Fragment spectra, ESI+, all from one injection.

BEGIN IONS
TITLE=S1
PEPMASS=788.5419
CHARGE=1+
60.0809 71 C3H10N+
71.0729 39
86.0962 351 C5H12N+
98.9840 37
104.1068 32
124.9996 230 C2H6O4P+
184.0730 999 C5H15NO4P+
788.5411 24 precursor
END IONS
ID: Likely the lipid PS 36:2 (C42H78NO10P, [M+H]+). Confidence 0.83. Retention 201 s.

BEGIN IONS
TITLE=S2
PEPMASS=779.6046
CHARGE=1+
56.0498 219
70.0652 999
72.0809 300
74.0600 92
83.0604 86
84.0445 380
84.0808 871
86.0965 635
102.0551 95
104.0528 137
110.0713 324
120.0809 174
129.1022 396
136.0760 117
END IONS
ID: By mass alone: 136.0760 C8H10NO+, 129.1022 C6H13N2O+, 120.0809 C8H10N+, 110.0713 C5H8N3+, 102.0551 C4H8NO2+, 86.0965 C5H12N+, 84.0808 C5H10N+, 84.0445 C4H6NO+, 83.0604 C4H7N2+, 74.0600 C3H8NO+, 72.0809 C4H10N+, 70.0652 C4H8N+, 56.0498 C3H6N+. Possible markers: 120.0809 (phenylalanine immonium), 110.0713 (histidine immonium), 86.0965 (leucine or isoleucine immonium). Formula: undetermined. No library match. Retention 366 s.

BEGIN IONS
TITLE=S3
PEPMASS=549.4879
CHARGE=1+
55.0546 198 C4H7+
57.0702 354 C4H9+
67.0543 293 C5H7+
69.0700 334 C5H9+
71.0856 206 C5H11+
81.0699 374 C6H9+
82.0651 123
83.0855 205 C6H11+
93.0699 124 C7H9+
95.0855 373 C7H11+
109.1008 117 C8H13+
264.2687 359
265.2724 321
549.4860 999 precursor
END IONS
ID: C35H65O4+; most likely C35H66O5 as [M+H-H2O]+. No structure assigned. A better scan would help confirm this. Confidence 0.86. Retention 273 s.

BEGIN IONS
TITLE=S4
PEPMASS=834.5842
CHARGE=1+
60.0810 57 C3H10N+
71.0730 36
86.0964 312 C5H12N+
98.9841 27
104.1070 33
124.9998 191 C2H6O4P+
184.0734 999 C5H15NO4P+
END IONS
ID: Tentatively the lipid PC 36:2;O3 (C44H84NO11P, [M+H]+). Confidence 0.53. Retention 207 s.

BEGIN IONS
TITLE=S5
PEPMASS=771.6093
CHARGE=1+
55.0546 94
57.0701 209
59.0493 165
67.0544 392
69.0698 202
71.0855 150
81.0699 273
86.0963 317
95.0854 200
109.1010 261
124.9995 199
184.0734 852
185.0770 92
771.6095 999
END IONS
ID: By mass alone: 109.1010 C8H13+, 95.0854 C7H11+, 86.0963 C5H12N+, 81.0699 C6H9+, 71.0855 C5H11+, 69.0698 C5H9+, 67.0544 C5H7+, 59.0493 C3H7O+, 57.0701 C4H9+, 55.0546 C4H7+. Formula: undetermined. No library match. Retention 325 s.

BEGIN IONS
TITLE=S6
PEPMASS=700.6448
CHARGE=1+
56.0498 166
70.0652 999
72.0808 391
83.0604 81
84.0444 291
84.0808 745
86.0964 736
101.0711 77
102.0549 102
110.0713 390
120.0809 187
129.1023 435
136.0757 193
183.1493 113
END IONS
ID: By mass alone: 136.0757 C8H10NO+, 120.0809 C8H10N+, 102.0549 C4H8NO2+, 86.0964 C5H12N+, 84.0808 C5H10N+, 84.0444 C4H6NO+, 72.0808 C4H10N+, 70.0652 C4H8N+, 56.0498 C3H6N+. Possible markers: 136.0757 (tyrosine immonium), 120.0809 (phenylalanine immonium), 86.0964 (leucine or isoleucine immonium). Formula candidates: C42H86NO6+, score 0.59. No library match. Retention 366 s.

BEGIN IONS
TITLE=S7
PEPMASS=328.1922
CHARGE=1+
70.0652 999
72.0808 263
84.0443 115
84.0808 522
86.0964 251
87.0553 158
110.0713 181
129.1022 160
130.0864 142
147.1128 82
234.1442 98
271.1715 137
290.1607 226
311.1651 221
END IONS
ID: Neutral losses: NH3 to 311.1651. By mass alone: 130.0864 C6H12NO2+, 110.0713 C5H8N3+, 87.0553 C3H7N2O+, 86.0964 C5H12N+, 84.0808 C5H10N+, 84.0443 C4H6NO+, 72.0808 C4H10N+, 70.0652 C4H8N+. Possible markers: 110.0713 (histidine immonium), 86.0964 (leucine or isoleucine immonium), 84.0808 (lysine or pipecolate immonium). Formula: undetermined. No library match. Retention 104 s.

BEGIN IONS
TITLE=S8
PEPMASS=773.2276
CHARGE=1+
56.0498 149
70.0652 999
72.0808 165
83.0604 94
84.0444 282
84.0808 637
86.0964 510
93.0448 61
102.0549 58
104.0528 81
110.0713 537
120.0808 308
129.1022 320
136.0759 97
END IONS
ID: By mass alone: 136.0759 C8H10NO+, 129.1022 C6H13N2O+, 120.0808 C8H10N+, 110.0713 C5H8N3+, 102.0549 C4H8NO2+, 93.0448 C5H5N2+, 86.0964 C5H12N+, 84.0808 C5H10N+, 84.0444 C4H6NO+, 83.0604 C4H7N2+, 72.0808 C4H10N+, 70.0652 C4H8N+, 56.0498 C3H6N+. Possible markers: 120.0808 (phenylalanine immonium), 110.0713 (histidine immonium), 86.0964 (leucine or isoleucine immonium). Formula: undetermined. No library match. Retention 370 s.

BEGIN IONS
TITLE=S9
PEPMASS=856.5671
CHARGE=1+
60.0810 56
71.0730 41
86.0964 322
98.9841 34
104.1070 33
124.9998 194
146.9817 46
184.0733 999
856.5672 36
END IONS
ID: By mass alone: 86.0964 C5H12N+, 60.0810 C3H10N+. Formula: undetermined. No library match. Retention 206 s.

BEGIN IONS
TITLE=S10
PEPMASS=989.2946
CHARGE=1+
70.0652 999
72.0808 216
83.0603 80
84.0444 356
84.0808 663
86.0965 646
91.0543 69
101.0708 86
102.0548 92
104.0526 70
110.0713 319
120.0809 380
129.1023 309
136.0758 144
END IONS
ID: By mass alone: 136.0758 C8H10NO+, 129.1023 C6H13N2O+, 120.0809 C8H10N+, 110.0713 C5H8N3+, 102.0548 C4H8NO2+, 101.0708 C4H9N2O+, 91.0543 C7H7+, 86.0965 C5H12N+, 84.0808 C5H10N+, 84.0444 C4H6NO+, 83.0603 C4H7N2+, 72.0808 C4H10N+, 70.0652 C4H8N+. Possible markers: 120.0809 (phenylalanine immonium), 110.0713 (histidine immonium), 84.0808 (lysine or pipecolate immonium). Formula: undetermined. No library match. Retention 358 s.

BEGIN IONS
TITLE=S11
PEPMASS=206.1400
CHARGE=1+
56.0498 229 C3H6N+
95.0604 263 C5H7N2+
97.0761 244 C5H9N2+
110.0713 234 C5H8N3+ loss of C5H8N2
112.0871 340 C5H10N3+ loss of C5H6N2
122.0712 345 C6H8N3+ loss of C4H8N2
124.0869 346 C6H10N3+ loss of C4H6N2
146.0602 372
148.0866 341 C8H10N3+ loss of C2H6N2
163.0979 319 C8H11N4+ loss of C2H5N
164.0932 514 C7H10N5+ loss of C3H6
165.1133 405 C8H13N4+ loss of C2H3N
189.1139 342 C10H13N4+ loss of NH3
206.1399 999 precursor
END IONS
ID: Tentative composition C10H16N5+. Confidence 0.80. Retention 317 s.

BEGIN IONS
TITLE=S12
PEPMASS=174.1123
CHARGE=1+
84.0444 279 C4H6NO+ loss of C4H10O2
86.0599 135 C4H8NO+ loss of C4H8O2
86.0964 686 C5H12N+ loss of C3H4O3
91.0543 157 C7H7+ loss of CH9NO3
114.0549 156 C5H8NO2+ loss of C3H8O
118.0653 187
128.0704 226 C6H10NO2+ loss of C2H6O
128.1069 405 C7H14NO+ loss of CH2O2
132.0808 146
132.1020 128 C6H14NO2+ loss of C2H2O
146.0601 999
156.0655 126
159.0677 124
174.1130 187 precursor
END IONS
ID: C8H16NO3+; most likely C8H15NO3 as [M+H]+. No structure assigned. Likely class: Carboxylic acids and derivatives. Confidence 0.92. Retention 350 s.
Candidates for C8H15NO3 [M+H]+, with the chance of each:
N-acetyl-l-leucine, CC(=O)NC(CC(C)C)C(=O)O: 0.23
N-Acetyl-allo-isoleucine, CCC(C)C(NC(C)=O)C(=O)O: 0.07
N-acetyl-d-norleucine, CCCCC(NC(C)=O)C(=O)O: 0.04
not listed: 0.66

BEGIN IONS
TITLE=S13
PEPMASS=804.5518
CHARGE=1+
57.0702 195 C4H9+
67.0544 215 C5H7+
71.0731 201
79.0544 122 C6H7+
81.0698 154 C6H9+
86.0964 999 C5H12N+
91.0542 191 C7H7+
95.0855 135 C7H11+
124.9998 99
146.9817 642 C2H5NaO4P+
184.0733 446
621.4847 752
745.4783 301 C41H71NaO8P+ loss of C3H9N
804.5532 229 precursor
END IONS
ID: C44H80NNaO8P+; most likely C44H80NO8P as [M+Na]+. No structure assigned. Likely class: Glycerophospholipids. Confidence 0.73. Retention 279 s.

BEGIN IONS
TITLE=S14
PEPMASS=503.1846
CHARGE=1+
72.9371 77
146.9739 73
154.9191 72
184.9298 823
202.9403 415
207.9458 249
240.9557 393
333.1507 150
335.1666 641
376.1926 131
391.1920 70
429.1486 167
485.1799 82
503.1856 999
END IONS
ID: Formula: undetermined. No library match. Retention 218 s.

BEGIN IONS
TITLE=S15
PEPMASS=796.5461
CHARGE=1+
60.0810 65 C3H10N+
71.0730 45
86.0964 365 C5H12N+
98.9842 35
104.1069 31
124.9998 210 C2H6O4P+
146.9817 30
184.0733 999 C5H15NO4P+
613.4769 33
737.4679 23
796.5447 27 precursor
END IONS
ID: C44H79NO9P+; most likely C44H78NO9P as [M+H]+. No structure assigned. Confidence 0.81. Retention 210 s.

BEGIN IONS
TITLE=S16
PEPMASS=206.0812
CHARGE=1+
68.0495 47 C4H6N+
72.9371 28
88.0216 54
98.9753 65
113.9637 183
116.0532 93
121.0647 154 C8H9O+ loss of C3H3NO2
122.9690 85
132.0446 27
141.9781 100
146.0601 999 C9H8NO+ loss of C2H4O2
160.0754 62 C10H10NO+ loss of CH2O2
174.0548 101 C10H8NO2+ loss of CH4O
206.0804 66 precursor
END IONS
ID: C11H12NO3+; most likely C11H11NO3 as [M+H]+. No structure assigned. Confidence 0.76. Retention 385 s.

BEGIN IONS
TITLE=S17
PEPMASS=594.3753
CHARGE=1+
60.0810 65 C3H10N+
71.0730 31
86.0964 342 C5H12N+
98.9841 27
104.1069 43 C5H14NO+
124.9998 215 C2H6O4P+
184.0732 999 C5H15NO4P+
594.3757 75 precursor
END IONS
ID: Likely the lipid PC 21:1;O (C29H57NO9P, [M]+). Confidence 0.85. Retention 180 s.

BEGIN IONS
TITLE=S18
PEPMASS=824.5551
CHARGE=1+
59.0494 32
60.0811 60 C3H10N+
67.0541 25
71.0730 81
81.0698 37
86.0965 490 C5H12N+
95.0855 37
124.9998 221
162.9557 144 C2H5KO4P+
184.0734 999
551.5041 94 C35H67O4+
765.4807 104 C41H75KO8P+ loss of C3H9N
824.5530 38 precursor
END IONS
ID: Likely the lipid PC 36:2 (C44H84NO8P, [M+K]+). This ion alone may not settle the call. Confidence 0.79. Retention 280 s.

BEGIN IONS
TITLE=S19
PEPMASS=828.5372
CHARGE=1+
60.0810 63 C3H10N+
71.0730 36
86.0964 336 C5H12N+
98.9841 34
104.1070 34
124.9998 221 C2H6O4P+
184.0733 999 C5H15NO4P+
828.5373 23 precursor
END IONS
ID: Tentative composition C44H79NO11P+. Confidence 0.87. Retention 197 s.

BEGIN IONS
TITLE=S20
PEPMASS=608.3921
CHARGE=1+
60.0810 70 C3H10N+
71.0730 36
86.0964 380 C5H12N+
98.9841 32
104.1070 24
124.9998 245 C2H6O4P+
184.0733 999 C5H15NO4P+
608.3914 94 precursor
END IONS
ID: Tentatively the lipid PC 22:1;O (C30H58NO9P, [M+H]+). Confidence 0.80. Retention 186 s.

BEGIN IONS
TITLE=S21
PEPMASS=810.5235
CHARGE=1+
57.0702 64 C4H9+
67.0543 66 C5H7+
71.0730 167
71.0855 76 C5H11+
81.0699 66 C6H9+
86.0964 999 C5H12N+
95.0854 48 C7H11+
124.9998 129
146.9817 377 C2H5NaO4P+
184.0733 541
293.2116 43 C18H29O3+
627.4584 547
751.4499 435 C39H69NaO10P+ loss of C3H9N
810.5230 173 precursor
END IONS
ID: Likely the lipid PS 36:2 (C42H78NO10P, [M+Na]+). This ion alone may not settle the call. Confidence 0.79. Retention 202 s.

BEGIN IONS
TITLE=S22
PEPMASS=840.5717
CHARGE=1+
59.0495 25
60.0811 57 C3H10N+
67.0544 22
71.0730 33
81.0699 23
86.0964 327 C5H12N+
91.0543 21
98.9842 34
104.1069 25
124.9999 192
146.9817 27
184.0735 999
655.5651 51
END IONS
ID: Tentative composition C44H84NNaO10P+. This ion alone may not settle the call. Confidence 0.76. Retention 218 s.

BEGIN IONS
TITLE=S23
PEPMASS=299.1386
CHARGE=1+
67.0543 54 C5H7+
81.0699 57 C6H9+
117.0698 57 C9H9+
155.0854 76 C12H11+
169.1012 80 C13H13+
183.1169 61 C14H15+
211.1243 101
212.1303 84 C14H16N2+•
225.1026 151 C14H13N2O+ loss of C3H6O2
239.1179 102 C15H15N2O+ loss of C2H4O2
253.1951 55
271.1440 138 C16H19N2O2+ loss of CO
281.1902 66
299.1390 999 precursor
END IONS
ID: C17H19N2O3+; most likely C17H18N2O3 as [M+H]+. No structure assigned. A better scan would help confirm this. Confidence 0.71. Retention 152 s.

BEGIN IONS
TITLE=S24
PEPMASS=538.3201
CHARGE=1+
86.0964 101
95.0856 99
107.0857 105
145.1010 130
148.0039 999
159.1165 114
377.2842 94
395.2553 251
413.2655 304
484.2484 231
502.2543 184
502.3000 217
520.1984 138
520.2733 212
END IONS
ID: Neutral losses: 2 H2O to 502.3000. By mass alone: 159.1165 C12H15+, 145.1010 C11H13+, 107.0857 C8H11+, 95.0856 C7H11+, 86.0964 C5H12N+. Formula: undetermined. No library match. Retention 352 s.

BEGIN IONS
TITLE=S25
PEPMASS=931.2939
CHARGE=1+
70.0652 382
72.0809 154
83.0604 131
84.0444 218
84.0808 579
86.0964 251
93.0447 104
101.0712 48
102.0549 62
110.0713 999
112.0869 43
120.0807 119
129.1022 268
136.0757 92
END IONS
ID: By mass alone: 136.0757 C8H10NO+, 129.1022 C6H13N2O+, 120.0807 C8H10N+, 110.0713 C5H8N3+, 102.0549 C4H8NO2+, 93.0447 C5H5N2+, 86.0964 C5H12N+, 84.0808 C5H10N+, 84.0444 C4H6NO+, 83.0604 C4H7N2+, 72.0809 C4H10N+, 70.0652 C4H8N+. Possible markers: 110.0713 (histidine immonium), 86.0964 (leucine or isoleucine immonium), 84.0808 (lysine or pipecolate immonium). Formula: undetermined. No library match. Retention 374 s.

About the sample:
Species: Mus musculus
Instrument: Q Exactive
Study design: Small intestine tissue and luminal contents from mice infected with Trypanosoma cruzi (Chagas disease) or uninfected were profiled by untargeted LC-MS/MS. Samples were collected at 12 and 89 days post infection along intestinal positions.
Run details: method: C8 reverse phase, positive mode, Q Exactive ddMS2; time: 89 days post infection; setting: ileum; treatment: Trypanosoma cruzi infection; health: Chagas disease; material: small intestine tissue; distance from anus: 10 cm
Dataset: Mice GIMap Small-Intestine Positive
